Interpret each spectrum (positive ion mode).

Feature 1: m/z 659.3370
strong (>30%): 245.1129
medium (5-30%): 217.1330 [C13H17N2O+] 246.1161 268.1652 415.2334 489.2335 490.2362 659.3389 [precursor]
weak (<5%): 171.1127 387.2385 392.1818
Annotation: [M+H]+ of C32H46N6O9; probably CC(NC(=O)C(N)C(C)C)C(=O)N1CCCC1C(=O)NC(Cc1ccccc1)C(=O)N1CCCC1C(=O)NC(CCC(=O)O)C(=O)O or a near isomer. Class: Carboxylic acids and derivatives. (p = 0.80). Retention time: 276 s.
Chance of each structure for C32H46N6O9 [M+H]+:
- CC(NC(=O)C(N)C(C)C)C(=O)N1CCCC1C(=O)NC(Cc1ccccc1)C(=O)N1CCCC1C(=O)NC(CCC(=O)O)C(=O)O, p=0.80
- none of these, p=0.20

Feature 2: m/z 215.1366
strong (>30%): 100.0731 [C5H10NO+] 103.0526 [C8H7+] 105.0683 [C8H9+] 115.0515 [C9H7+] 120.0798 [C8H10N+ (C2H9NO3 lost)] 146.0577 167.1530 172.1108
medium (5-30%): 97.0742 [C5H9N2+] 98.0591 [C5H8NO+] 99.0894 [C5H11N2+] 106.0631 [C7H8N+] 111.0898 [C6H11N2+] 114.0901 [C6H12NO+] 115.0926 117.0776 124.0851 125.9982 129.1014 [C6H13N2O+ (C4H6O2 lost)] 131.0452 [C4H7N2O3+ (C6H12 lost)] 138.1267 [C9H16N+ (CH3NO3 lost)] 141.1100 142.0931 144.0765 156.9753 159.0354 168.1557 170.0972 192.1478 195.1485 203.0791 206.0721 212.0895 212.1194 213.0652 213.2074
Annotation: Best ion formula, uncertain: C10H19N2O3+. Possibly formed in the source. (p = 0.78). Retention time: 277 s.

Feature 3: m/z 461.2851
strong (>30%): 110.0696 [C5H8N3+] 223.1546 229.1543 251.1498 263.1384 [C14H19N2O3+] 360.1908
medium (5-30%): 98.0576 99.0894 [C5H11N2+] 111.0729 120.0794 [C8H10N+] 126.0543 [C6H8NO2+] 129.1001 [C6H13N2O+] 136.0736 [C8H10NO+] 138.0643 [C6H8N3O+] 157.0970 [C7H13N2O2+] 169.1334 [C9H17N2O+] 178.1335 183.1490 [C10H19N2O+] 197.1279 [C10H17N2O2+] 205.1002 206.1279 [C11H16N3O+] 211.1442 224.1576 244.1294 252.1516 264.1420 330.1919 361.1944 367.2703 409.2909 427.3024 459.3284 461.2852 [precursor]
weak (<5%): 116.0690 [C5H10NO2+] 433.2911 [C22H37N6O3+ (CO lost)] 459.2584
Annotation: Best ion formula, uncertain: C23H37N6O4+. (p = 0.57). Retention time: 285 s.

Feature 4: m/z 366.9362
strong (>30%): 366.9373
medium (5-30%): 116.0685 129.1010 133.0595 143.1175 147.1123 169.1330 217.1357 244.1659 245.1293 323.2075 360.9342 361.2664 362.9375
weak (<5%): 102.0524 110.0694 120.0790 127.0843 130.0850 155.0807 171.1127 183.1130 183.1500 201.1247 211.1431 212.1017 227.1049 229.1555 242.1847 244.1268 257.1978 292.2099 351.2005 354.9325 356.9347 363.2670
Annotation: Low-mass fragments fit 116.0685 C5H10NO2+, 102.0524 C4H8NO2+. Retention time: 286 s.

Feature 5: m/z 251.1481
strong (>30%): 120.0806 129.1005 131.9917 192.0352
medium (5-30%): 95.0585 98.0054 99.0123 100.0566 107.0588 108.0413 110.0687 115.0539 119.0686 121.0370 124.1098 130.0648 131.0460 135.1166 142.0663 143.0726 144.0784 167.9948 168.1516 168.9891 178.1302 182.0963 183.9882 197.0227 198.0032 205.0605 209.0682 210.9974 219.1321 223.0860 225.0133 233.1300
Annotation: Low-mass fragments fit 135.1166 C10H15+, 119.0686 C5H11O3+. Retention time: 286 s.

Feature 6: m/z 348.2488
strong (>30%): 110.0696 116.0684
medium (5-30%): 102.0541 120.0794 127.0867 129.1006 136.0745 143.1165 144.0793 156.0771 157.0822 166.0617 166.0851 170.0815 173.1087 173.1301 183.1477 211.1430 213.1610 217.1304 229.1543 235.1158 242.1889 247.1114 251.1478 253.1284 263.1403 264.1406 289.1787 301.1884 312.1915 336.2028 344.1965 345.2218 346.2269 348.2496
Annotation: Low-mass fragments fit 116.0684 C5H10NO2+, 102.0541 C4H8NO2+. Retention time: 287 s.

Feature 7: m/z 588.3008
strong (>30%): 378.1663
medium (5-30%): 110.0689 [C5H8N3+] 116.0691 [C5H10NO2+] 120.0800 [C8H10N+] 129.1009 [C6H13N2O+] 136.0750 [C8H10NO+] 166.0863 [C9H12NO2+] 169.1327 [C9H17N2O+] 183.1491 [C10H19N2O+] 185.1644 [C10H21N2O+] 197.1281 [C10H17N2O2+] 211.1442 213.0858 [C9H13N2O4+] 213.1587 [C11H21N2O2+] 217.1313 [C13H17N2O+] 229.1540 233.1279 244.1285 245.1296 [C19H17+] 261.1230 263.1393 279.1333 281.1129 326.1714 343.1971 376.1849 378.1984 379.1687 588.3012 [precursor]
weak (<5%): 181.0958 184.1516 195.1127 226.1543 227.1033 [C15H15O2+] 230.1153 [C14H16NO2+] 475.2640
Annotation: Ion C29H42N5O8+, likely [M+H]+ of C29H41N5O8; structure open. This scan alone may not settle the call. (p = 0.72). Retention time: 290 s.

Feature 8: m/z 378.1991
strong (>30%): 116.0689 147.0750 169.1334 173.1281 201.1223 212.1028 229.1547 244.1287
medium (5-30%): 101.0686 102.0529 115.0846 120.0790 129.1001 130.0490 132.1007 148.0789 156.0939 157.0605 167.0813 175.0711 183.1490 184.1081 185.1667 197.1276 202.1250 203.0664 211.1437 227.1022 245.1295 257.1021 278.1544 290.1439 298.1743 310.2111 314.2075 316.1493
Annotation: Low-mass fragments fit 116.0689 C5H10NO2+, 115.0846 C5H11N2O+, 102.0529 C4H8NO2+, 101.0686 C4H9N2O+. Ranked ion formulas (unconfirmed): C19H28N3O5+ 0.10. Retention time: 291 s.

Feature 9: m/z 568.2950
strong (>30%): 169.1333 [C9H17N2O+] 197.1280 [C10H17N2O2+] 328.2224 338.1342 [C15H20N3O6+]
medium (5-30%): 116.0689 [C5H10NO2+] 129.1012 [C6H13N2O+] 167.0811 [C8H11N2O2+] 170.1364 212.1022 213.0862 [C9H13N2O4+] 217.1317 [C13H17N2O+] 226.1187 227.1036 [C15H15O2+] 230.1125 [C9H16N3O4+] 231.1703 241.0821 244.1275 [C10H18N3O4+] 329.2248 339.1363 409.2080 410.2108 437.2027 438.2057
weak (<5%): 110.0696 [C5H8N3+] 120.0786 [C8H10N+] 136.0741 [C8H10NO+] 147.0744 195.0770 198.1313 211.1434 [C11H19N2O2+] 226.1531 229.1540 255.0996 292.1280 310.1398 568.2959 [precursor]
Annotation: Ion C26H42N5O9+, likely [M+H]+ of C26H41N5O9; structure open. Class: Polypeptides. (p = 0.79). Retention time: 293 s.

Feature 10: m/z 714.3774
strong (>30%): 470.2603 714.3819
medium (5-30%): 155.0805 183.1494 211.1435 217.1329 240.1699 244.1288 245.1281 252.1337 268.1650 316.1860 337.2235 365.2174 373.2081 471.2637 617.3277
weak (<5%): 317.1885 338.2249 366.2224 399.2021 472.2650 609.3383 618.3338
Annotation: Unknown. Retention time: 294 s.

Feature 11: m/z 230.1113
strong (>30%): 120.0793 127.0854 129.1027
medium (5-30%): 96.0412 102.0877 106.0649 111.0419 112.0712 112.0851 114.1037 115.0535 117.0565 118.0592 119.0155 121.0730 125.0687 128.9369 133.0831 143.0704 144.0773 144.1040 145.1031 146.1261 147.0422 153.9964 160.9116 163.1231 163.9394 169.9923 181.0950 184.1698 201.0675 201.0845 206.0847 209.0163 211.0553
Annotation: Low-mass fragments fit 129.1027 C6H13N2O+. Ranked ion formulas (unconfirmed): C9H16N3O4+ 0.11. Retention time: 300 s.

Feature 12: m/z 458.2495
strong (>30%): 110.0693 [C5H8N3+] 116.0687 120.0797 [C8H10N+] 129.1007 [C6H13N2O+] 430.2553 [C21H32N7O3+ (CO lost)] 458.2499 [precursor]
medium (5-30%): 101.0692 [C4H9N2O+] 102.0534 [C4H8NO2+] 112.0859 [C5H10N3+] 115.0844 [C5H11N2O+] 127.0840 136.0737 [C8H10NO+] 147.0744 [C5H11N2O3+] 155.0802 [C7H11N2O2+] 157.1075 [C6H13N4O+] 169.0760 [C11H9N2+] 169.1090 169.1333 [C9H17N2O+] 183.1495 [C10H19N2O+] 197.1005 [C8H13N4O2+] 197.1287 197.1630 [C11H21N2O+] 201.1219 [C9H17N2O3+] 211.1433 [C11H19N2O2+] 211.1797 [C12H23N2O+] 215.1396 217.1339 [C13H17N2O+] 227.1027 229.1543 244.1294 245.1280 311.1829 413.2286 [C21H29N6O3+ (CH3NO lost)] 431.2570 441.3177 455.3340
Annotation: Best ion formula, uncertain: C22H32N7O4+. This scan alone may not settle the call. (p = 0.70). Retention time: 303 s.

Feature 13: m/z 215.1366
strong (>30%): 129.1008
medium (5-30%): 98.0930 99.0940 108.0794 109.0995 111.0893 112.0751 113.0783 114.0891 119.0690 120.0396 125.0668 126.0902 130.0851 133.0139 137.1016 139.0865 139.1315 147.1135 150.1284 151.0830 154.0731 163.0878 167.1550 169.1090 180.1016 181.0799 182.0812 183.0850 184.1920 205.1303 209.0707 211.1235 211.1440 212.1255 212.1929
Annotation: Low-mass fragments fit 119.0690 C5H11O3+. Ranked ion formulas (unconfirmed): C10H19N2O3+ 0.08. Retention time: 307 s.

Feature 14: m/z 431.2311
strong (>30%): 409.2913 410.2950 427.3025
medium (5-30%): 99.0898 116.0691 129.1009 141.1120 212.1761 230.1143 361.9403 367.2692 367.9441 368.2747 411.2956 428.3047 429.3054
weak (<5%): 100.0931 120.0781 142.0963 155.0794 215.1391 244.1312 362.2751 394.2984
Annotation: Low-mass fragments fit 116.0691 C5H10NO2+, 99.0898 C5H11N2+. Retention time: 308 s.

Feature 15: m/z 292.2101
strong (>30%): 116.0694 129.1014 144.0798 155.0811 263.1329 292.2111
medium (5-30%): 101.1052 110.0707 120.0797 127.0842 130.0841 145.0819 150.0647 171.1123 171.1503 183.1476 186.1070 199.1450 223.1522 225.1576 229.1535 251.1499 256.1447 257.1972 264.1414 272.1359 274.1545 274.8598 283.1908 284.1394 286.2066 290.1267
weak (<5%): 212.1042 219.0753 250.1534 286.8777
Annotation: Low-mass fragments fit 116.0694 C5H10NO2+, 101.1052 C5H13N2+. Retention time: 311 s.

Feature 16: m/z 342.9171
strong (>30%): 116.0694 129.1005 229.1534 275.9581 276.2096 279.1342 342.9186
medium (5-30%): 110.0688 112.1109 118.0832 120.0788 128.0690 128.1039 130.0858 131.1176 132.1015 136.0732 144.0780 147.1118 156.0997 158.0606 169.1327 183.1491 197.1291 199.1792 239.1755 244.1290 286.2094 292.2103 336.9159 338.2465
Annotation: Low-mass fragments fit 116.0694 C5H10NO2+, 112.1109 C7H14N+. Retention time: 312 s.

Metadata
Source: Xenorhabdus
MS platform: impact
Preparation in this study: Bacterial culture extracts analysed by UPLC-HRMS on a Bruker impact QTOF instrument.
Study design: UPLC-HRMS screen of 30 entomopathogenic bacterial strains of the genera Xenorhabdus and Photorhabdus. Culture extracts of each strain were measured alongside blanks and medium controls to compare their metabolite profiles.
Study: Xenorhabdus Photorhabdus GoetheUni
Accession: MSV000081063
